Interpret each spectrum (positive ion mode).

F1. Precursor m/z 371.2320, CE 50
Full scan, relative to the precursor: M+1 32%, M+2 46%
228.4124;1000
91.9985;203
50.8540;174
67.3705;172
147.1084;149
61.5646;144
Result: Ion formula probably C22H31N2O3+. This scan alone may not settle the call. Some main peaks are unassigned, so the spectrum may be mixed. It comes off at 796 s.

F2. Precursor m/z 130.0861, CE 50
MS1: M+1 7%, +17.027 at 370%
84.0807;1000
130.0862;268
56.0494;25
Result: Likely formula C6H11NO2 ([M+H]+, ion C6H12NO2+). Likely class: Carboxylic acids and derivatives. Estimated probability 0.99. It comes off at 801 s.
Fragment ions: 84.0807 C5H10N+ (CH2O2 lost) | 130.0862 precursor
Candidates for C6H11NO2 [M+H]+, with the chance of each: Pipecolic acid, O=C(O)C1CCCCN1 0.34 | something else 0.66

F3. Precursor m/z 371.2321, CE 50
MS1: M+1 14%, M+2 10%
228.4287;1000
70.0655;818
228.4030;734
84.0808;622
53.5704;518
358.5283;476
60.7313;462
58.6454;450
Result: Ion formula probably C22H31N2O3+. This scan alone may not settle the call. Some main peaks are unassigned, so the spectrum may be mixed. It comes off at 800 s.

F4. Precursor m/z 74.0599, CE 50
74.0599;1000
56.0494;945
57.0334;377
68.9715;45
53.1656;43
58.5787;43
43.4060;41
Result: Likely formula C3H7NO ([M+H]+, ion C3H8NO+). Estimated probability 0.92. It comes off at 800 s.
Fragment ions: 56.0494 C3H6N+ (H2O lost) | 57.0334 C3H5O+ (NH3 lost) | 74.0599 precursor
Candidates for C3H7NO [M+H]+, with the chance of each: Aminoacetone, CC(=O)CN 0.37 | Propanamide, CCC(N)=O 0.08 | something else 0.55

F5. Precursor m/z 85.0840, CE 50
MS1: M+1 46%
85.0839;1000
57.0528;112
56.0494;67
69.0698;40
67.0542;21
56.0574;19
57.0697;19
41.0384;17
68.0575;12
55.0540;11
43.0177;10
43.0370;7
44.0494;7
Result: The ion is C5H10N+. The selected precursor is its M+1 isotope peak. It comes off at 800 s.

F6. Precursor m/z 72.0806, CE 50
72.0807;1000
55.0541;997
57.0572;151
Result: The ion is C4H10N+. Possibly formed in the source. Estimated probability 1.00. It comes off at 799 s.
Fragment ions: 55.0541 C4H7+ (NH3 lost) | 72.0807 precursor

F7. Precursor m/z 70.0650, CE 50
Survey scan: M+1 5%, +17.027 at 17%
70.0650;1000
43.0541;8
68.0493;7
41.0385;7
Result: The ion is C4H8N+. Possibly formed in the source. Estimated probability 0.99. It comes off at 799 s.
Fragment ions: 41.0385 C3H5+ (CH3N lost) | 43.0541 C3H7+ (HCN lost) | 70.0650 precursor

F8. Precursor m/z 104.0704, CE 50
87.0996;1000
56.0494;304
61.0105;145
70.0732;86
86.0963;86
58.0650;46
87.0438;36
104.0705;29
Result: Likely formula C4H9NO2 ([M+H]+, ion C4H10NO2+). Some main peaks are unassigned, so the spectrum may be mixed. The spectrum may be mixed. It comes off at 799 s.

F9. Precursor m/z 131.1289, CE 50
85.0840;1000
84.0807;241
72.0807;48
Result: Likely Agmatine, N=C(N)NCCCCN (C5H14N4, [M+H]+). Some main peaks are unassigned, so the spectrum may be mixed. The spectrum may be mixed. It comes off at 795 s.

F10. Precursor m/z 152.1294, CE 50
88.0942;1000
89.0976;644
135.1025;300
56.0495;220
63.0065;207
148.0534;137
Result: Precursor loses NH3 to 135.1025. No formula scored well. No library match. It comes off at 798 s.

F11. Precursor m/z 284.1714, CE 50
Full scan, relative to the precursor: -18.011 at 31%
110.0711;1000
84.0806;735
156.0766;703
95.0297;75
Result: [M+H]+ of C12H21N5O3; probably lysylhistidine, NCCCCC(N)C(=O)NC(Cc1cnc[nH]1)C(=O)O or a near isomer. Likely class: Carboxylic acids and derivatives. Estimated probability 0.72. It comes off at 798 s.
Fragment ions: 84.0806 C5H10N+ | 110.0711 C5H8N3+ | 156.0766 C6H10N3O2+
Candidates for C12H21N5O3 [M+H]+, with the chance of each: lysylhistidine, NCCCCC(N)C(=O)NC(Cc1cnc[nH]1)C(=O)O 0.72 | something else 0.28

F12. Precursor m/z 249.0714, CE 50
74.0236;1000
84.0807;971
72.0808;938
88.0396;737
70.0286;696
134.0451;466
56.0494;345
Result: Tentatively Aspartyl-Aspartate, NC(CC(=O)O)C(=O)NC(CC(=O)O)C(=O)O or a related isomer (C8H12N2O7, [M+H]+). Likely class: Carboxylic acids and derivatives. Estimated probability 0.56. It comes off at 798 s.
Fragment ions: 56.0494 C3H6N+ | 70.0286 C3H4NO+ | 72.0808 C4H10N+ | 74.0236 C2H4NO2+ | 84.0807 C5H10N+ | 88.0396 C3H6NO2+ | 134.0451 C4H8NO4+
Candidates for C8H12N2O7 [M+H]+, with the chance of each: Aspartyl-Aspartate, NC(CC(=O)O)C(=O)NC(CC(=O)O)C(=O)O 0.56 | 2-((S)-3-Amino-3-carboxypropanamido)succinic acid, NC(CC(=O)NC(CC(=O)O)C(=O)O)C(=O)O 0.04 | NC(CC(=O)OC(=O)C(N)CC(=O)O)C(=O)O 0.03 | something else 0.37

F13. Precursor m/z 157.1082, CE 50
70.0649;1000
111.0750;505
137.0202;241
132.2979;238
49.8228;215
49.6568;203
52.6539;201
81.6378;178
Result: The ion is C6H13N4O+. Some main peaks are unassigned, so the spectrum may be mixed. It comes off at 798 s.

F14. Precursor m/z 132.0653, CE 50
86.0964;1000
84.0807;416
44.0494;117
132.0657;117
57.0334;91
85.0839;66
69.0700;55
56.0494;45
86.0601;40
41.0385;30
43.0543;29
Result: Likely formula C5H9NO3 ([M+H]+, ion C5H10NO3+). Some main peaks are unassigned, so the spectrum may be mixed. The spectrum may be mixed. It comes off at 796 s.

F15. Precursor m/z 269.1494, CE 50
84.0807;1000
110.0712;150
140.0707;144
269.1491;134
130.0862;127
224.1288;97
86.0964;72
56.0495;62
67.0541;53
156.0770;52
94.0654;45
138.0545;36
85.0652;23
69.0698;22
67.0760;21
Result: Ion formula probably C13H21N2O4+. Likely class: Carboxylic acids and derivatives. Estimated probability 0.79. It comes off at 797 s.
Fragment ions: 56.0495 C3H6N+ | 67.0541 C5H7+ | 84.0807 C5H10N+ | 86.0964 C5H12N+ | 94.0654 C6H8N+ | 130.0862 C6H12NO2+ | 140.0707 C7H10NO2+ | 224.1288 C12H18NO3+ (CH3NO lost) | 269.1491 precursor

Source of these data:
Mass spectrometer: Thermo Orbitrap Exploris 240
Run type: pooled QC
Run details: material: Bacterial cells
Project: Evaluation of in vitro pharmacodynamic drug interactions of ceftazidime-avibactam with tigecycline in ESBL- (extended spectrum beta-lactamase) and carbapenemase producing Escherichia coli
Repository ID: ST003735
